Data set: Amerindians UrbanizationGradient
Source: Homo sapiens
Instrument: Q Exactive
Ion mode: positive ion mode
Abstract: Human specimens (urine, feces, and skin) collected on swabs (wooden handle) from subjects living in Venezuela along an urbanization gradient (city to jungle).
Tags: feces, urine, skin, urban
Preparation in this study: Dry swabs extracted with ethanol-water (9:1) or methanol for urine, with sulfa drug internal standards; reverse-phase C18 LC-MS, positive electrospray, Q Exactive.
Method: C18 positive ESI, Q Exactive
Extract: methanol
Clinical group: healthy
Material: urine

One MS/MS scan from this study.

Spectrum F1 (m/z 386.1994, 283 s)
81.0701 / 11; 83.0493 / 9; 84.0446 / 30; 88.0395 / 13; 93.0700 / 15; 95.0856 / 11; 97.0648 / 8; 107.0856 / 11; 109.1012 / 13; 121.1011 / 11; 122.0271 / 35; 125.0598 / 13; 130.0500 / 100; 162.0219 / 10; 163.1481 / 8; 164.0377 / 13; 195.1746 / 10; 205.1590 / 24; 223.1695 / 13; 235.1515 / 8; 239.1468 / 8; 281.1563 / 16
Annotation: Best ion formula, uncertain: C19H32NO5S+. Likely class: Carboxylic acids and derivatives.
Peaks: m/z 281.1563 C16H25O2S+ (C3H7NO3 lost); m/z 239.1468 C14H23OS+ (C5H9NO4 lost); m/z 235.1515 C15H23S+ (C4H9NO5 lost); m/z 223.1695 C14H23O2+ (C5H9NO3S lost); m/z 205.1590 C14H21O+ (C5H11NO4S lost); m/z 195.1746 C13H23O+ (C6H9NO4S lost); m/z 164.0377 C5H10NO3S+; m/z 163.1481 C12H19+; m/z 162.0219 C5H8NO3S+; m/z 130.0500 C5H8NO3+; m/z 125.0598 C7H9O2+; m/z 122.0271 C3H8NO2S+; m/z 121.1011 C9H13+; m/z 109.1012 C8H13+; m/z 107.0856 C8H11+; m/z 97.0648 C6H9O+; m/z 95.0856 C7H11+; m/z 93.0700 C7H9+; m/z 88.0395 C3H6NO2+; m/z 84.0446 C4H6NO+; m/z 83.0493 C5H7O+; m/z 81.0701 C6H9+
